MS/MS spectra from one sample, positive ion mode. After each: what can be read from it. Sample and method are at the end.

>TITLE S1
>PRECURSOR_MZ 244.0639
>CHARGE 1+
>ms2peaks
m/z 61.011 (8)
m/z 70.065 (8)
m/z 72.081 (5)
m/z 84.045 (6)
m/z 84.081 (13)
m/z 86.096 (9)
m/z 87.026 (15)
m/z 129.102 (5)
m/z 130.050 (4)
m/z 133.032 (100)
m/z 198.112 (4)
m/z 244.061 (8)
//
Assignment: C10H14NO4S+; most likely C10H13NO4S as [M+H]+. No structure assigned. A better scan would help confirm this. (p = 0.73). RT = 0.9 min

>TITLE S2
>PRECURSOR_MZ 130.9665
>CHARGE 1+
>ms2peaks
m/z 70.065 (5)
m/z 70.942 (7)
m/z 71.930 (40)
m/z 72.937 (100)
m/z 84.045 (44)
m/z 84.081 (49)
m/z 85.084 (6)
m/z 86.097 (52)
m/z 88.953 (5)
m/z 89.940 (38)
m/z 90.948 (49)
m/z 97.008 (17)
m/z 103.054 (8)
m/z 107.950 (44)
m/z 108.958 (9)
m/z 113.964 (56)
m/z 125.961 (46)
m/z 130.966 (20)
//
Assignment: Likely inorganic or metal-containing ion. (p = 0.80). RT = 0.9 min

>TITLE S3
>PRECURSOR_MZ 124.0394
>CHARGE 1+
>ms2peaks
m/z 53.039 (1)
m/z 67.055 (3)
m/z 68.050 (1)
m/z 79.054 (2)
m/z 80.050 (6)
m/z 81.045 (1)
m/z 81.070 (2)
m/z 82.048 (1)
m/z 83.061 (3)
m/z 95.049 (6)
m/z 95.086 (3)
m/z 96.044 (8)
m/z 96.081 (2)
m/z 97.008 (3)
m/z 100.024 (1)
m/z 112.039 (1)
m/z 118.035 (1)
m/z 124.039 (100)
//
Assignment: Fragments: 96.044 C5H6NO+, 80.050 C5H6N+, 53.039 C4H5+. C6H6NO2+; most likely C6H5NO2 as [M+H]+. No structure assigned. RT = 0.9 min

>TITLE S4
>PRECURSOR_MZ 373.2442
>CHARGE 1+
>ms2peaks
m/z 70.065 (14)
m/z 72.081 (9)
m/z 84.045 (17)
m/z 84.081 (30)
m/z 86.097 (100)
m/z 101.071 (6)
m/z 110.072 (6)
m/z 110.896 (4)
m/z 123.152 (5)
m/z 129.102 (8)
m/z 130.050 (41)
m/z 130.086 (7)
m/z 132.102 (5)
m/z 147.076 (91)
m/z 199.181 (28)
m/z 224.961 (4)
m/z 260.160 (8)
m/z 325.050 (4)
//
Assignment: Peaks explained: 147.076 C5H11N2O3+, 86.097 C5H12N+. Tentatively Ile-Ile-Gln, CCC(C)C(N)C(=O)NC(C(=O)NC(CCC(N)=O)C(=O)O)C(C)CC or a related isomer (C17H32N4O5, [M+H]+). (p = 0.52). RT = 0.9 min.
Chance of each structure for C17H32N4O5 [M+H]+: 12% Ile-Ile-Gln, CCC(C)C(N)C(=O)NC(C(=O)NC(CCC(N)=O)C(=O)O)C(C)CC; 4% Ile-Leu-Gln, CCC(C)C(N)C(=O)NC(CC(C)C)C(=O)NC(CCC(N)=O)C(=O)O; 3% Leu-Leu-Gln, CC(C)CC(N)C(=O)NC(CC(C)C)C(=O)NC(CCC(N)=O)C(=O)O; 81% not listed

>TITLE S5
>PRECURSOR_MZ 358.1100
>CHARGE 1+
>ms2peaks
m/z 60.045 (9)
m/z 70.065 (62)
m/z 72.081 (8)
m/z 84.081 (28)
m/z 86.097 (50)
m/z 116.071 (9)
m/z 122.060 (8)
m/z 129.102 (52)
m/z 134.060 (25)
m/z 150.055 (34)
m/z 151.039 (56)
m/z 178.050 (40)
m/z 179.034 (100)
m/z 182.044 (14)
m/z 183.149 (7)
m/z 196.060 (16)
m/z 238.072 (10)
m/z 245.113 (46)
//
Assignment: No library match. Formula: undetermined. Small ions: 129.102 C6H13N2O+, 116.071 C5H10NO2+, 86.097 C5H12N+, 84.081 C5H10N+, 70.065 C4H8N+. Possible markers: 86.097 (leucine or isoleucine immonium), 84.081 (lysine or pipecolate immonium), 70.065 (proline immonium). RT = 0.9 min

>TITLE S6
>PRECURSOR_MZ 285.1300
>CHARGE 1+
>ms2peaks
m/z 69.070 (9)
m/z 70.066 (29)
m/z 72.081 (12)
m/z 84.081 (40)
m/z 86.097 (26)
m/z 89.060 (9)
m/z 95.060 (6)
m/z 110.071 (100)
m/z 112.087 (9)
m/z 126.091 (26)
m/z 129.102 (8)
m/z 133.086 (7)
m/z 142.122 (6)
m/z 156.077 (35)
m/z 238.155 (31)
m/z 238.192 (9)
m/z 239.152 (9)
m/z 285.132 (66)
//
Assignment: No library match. Ranked ion formulas (unconfirmed): C10H17N6O4+ (81% of fragment height). Small ions: 110.071 C5H8N3+, 89.060 C4H9O2+, 84.081 C5H10N+, 72.081 C4H10N+, 70.066 C4H8N+. Possible markers: 110.071 (histidine immonium), 84.081 (lysine or pipecolate immonium), 70.066 (proline immonium). RT = 0.9 min

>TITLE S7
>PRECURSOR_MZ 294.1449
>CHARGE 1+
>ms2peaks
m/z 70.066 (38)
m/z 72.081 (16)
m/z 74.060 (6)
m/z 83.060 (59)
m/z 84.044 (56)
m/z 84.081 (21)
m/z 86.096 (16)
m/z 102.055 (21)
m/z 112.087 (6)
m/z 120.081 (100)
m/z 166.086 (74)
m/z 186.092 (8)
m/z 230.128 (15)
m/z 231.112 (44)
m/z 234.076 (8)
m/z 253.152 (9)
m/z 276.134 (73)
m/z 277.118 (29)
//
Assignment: Fragments: 276.134 C14H18N3O3+, 231.112 C13H15N2O2+, 166.086 C9H12NO2+, 120.081 C8H10N+, 84.044 C4H6NO+, 83.060 C4H7N2+. Tentatively Gln-Phe, NC(=O)CCC(N)C(=O)NC(Cc1ccccc1)C(=O)O or a related isomer (C14H19N3O4, [M+H]+). Likely class: Carboxylic acids and derivatives. (p = 0.68). RT = 0.8 min.
Chance of each structure for C14H19N3O4 [M+H]+: 68% Gln-Phe, NC(=O)CCC(N)C(=O)NC(Cc1ccccc1)C(=O)O; 32% not listed

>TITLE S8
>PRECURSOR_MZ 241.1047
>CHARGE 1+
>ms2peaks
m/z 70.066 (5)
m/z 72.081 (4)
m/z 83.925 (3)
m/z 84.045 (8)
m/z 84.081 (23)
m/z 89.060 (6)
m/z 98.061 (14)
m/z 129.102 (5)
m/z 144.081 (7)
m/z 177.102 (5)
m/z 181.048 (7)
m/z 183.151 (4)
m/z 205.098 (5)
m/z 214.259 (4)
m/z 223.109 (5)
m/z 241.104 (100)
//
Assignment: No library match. Formula: undetermined. Small ions: 144.081 C10H10N+, 98.061 C5H8NO+, 89.060 C4H9O2+, 84.081 C5H10N+, 84.045 C4H6NO+. Possible markers: 89.060 (polyethylene glycol unit), 84.081 (lysine or pipecolate immonium), 84.045 (glutamate or glutamine fragment). RT = 0.9 min

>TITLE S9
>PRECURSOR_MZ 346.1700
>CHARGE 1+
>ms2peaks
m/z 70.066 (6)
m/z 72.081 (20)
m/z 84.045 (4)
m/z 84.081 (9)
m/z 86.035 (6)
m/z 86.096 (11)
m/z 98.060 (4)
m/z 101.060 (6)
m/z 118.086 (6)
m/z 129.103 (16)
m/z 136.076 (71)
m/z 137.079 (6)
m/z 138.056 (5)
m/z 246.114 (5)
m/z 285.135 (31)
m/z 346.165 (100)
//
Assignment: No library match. Formula: undetermined. Small ions: 136.076 C8H10NO+, 129.103 C6H13N2O+, 86.096 C5H12N+, 84.081 C5H10N+, 72.081 C4H10N+. Possible markers: 136.076 (tyrosine immonium), 86.096 (leucine or isoleucine immonium). RT = 0.9 min

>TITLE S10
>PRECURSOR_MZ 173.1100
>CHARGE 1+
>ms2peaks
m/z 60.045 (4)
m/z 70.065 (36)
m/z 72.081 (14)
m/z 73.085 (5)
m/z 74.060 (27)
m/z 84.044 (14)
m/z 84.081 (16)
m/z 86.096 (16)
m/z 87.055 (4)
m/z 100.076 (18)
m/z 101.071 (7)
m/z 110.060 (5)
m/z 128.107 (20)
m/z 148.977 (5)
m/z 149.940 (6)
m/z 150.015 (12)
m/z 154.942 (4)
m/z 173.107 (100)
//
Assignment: Fragments: 84.081 C5H10N+, 70.065 C4H8N+. Best ion formula, uncertain: C11H13N2+. RT = 0.9 min

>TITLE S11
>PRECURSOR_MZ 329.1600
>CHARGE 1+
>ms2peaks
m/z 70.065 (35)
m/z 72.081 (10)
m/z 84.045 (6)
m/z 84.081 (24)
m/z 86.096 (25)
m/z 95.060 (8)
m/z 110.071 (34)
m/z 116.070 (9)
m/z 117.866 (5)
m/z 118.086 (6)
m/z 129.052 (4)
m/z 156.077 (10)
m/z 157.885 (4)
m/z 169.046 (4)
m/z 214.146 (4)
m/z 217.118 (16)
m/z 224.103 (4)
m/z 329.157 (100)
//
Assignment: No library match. Ranked ion formulas (unconfirmed): C17H21N4O3+ (78% of fragment height). Small ions: 156.077 C6H10N3O2+, 110.071 C5H8N3+, 86.096 C5H12N+, 84.081 C5H10N+, 70.065 C4H8N+. Possible markers: 110.071 (histidine immonium), 86.096 (leucine or isoleucine immonium), 84.081 (lysine or pipecolate immonium). RT = 0.8 min

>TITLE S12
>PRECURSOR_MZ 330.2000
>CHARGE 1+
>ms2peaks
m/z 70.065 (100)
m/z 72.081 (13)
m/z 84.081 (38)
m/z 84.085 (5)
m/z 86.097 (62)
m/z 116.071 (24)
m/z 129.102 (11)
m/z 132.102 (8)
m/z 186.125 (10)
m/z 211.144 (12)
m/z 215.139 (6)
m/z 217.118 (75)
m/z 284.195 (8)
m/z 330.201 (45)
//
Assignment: Main product ions: 217.118 C9H17N2O4+, 86.097 C5H12N+, 84.081 C5H10N+, 70.065 C4H8N+. C15H28N3O5+; most likely C15H27N3O5 as [M+H]+. No structure assigned. (p = 0.72). RT = 0.9 min.
Chance of each structure for C15H27N3O5 [M+H]+: 7% Ile-Pro-Thr, CCC(C)C(N)C(=O)N1CCCC1C(=O)NC(C(=O)O)C(C)O; 3% Leu-Pro-Thr, CC(C)CC(N)C(=O)N1CCCC1C(=O)NC(C(=O)O)C(C)O; 90% not listed

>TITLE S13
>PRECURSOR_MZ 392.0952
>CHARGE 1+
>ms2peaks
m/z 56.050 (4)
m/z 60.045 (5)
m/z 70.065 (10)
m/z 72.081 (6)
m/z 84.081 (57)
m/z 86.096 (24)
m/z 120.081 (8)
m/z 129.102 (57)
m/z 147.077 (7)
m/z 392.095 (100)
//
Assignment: C16H19NNaO9+; most likely C16H19NO9 as [M+Na]+. No structure assigned. Another ion of the same compound would help confirm this. (p = 0.73). RT = 0.9 min

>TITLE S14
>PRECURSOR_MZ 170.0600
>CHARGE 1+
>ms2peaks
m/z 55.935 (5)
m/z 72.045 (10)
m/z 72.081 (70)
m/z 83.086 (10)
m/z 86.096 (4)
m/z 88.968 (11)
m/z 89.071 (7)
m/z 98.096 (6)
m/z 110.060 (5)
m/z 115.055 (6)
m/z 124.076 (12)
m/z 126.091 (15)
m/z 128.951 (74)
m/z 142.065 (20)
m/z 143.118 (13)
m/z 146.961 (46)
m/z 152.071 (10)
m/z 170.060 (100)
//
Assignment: Main product ions: 142.065 C10H8N+, 115.055 C9H7+. Best ion formula, uncertain: C11H8NO+. RT = 0.9 min

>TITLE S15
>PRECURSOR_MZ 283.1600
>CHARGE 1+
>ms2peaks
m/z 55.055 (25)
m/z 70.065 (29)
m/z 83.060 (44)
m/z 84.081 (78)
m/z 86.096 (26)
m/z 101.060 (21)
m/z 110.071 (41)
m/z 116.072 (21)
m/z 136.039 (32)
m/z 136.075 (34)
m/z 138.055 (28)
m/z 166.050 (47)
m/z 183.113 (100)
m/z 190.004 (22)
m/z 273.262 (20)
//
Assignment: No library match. Formula: undetermined. Small ions: 110.071 C5H8N3+, 86.096 C5H12N+, 84.081 C5H10N+, 83.060 C4H7N2+, 70.065 C4H8N+. Possible markers: 110.071 (histidine immonium), 86.096 (leucine or isoleucine immonium), 84.081 (lysine or pipecolate immonium). RT = 1.0 min

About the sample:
Source: Mus musculus
Instrument: Q Exactive
Preparation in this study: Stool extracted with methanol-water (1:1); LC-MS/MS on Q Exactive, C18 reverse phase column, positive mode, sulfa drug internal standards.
Time: necropsy
Extract: methanol-water (1:1)
Strain: C57BL/6N
Method: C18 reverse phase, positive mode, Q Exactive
Sleep: ad libitum
Latitude and longitude as deposited: 42.06 N, 87.67 W
Treatment: BBS (control)
Material: stool
Title: ONR Primary - Stool
Accession: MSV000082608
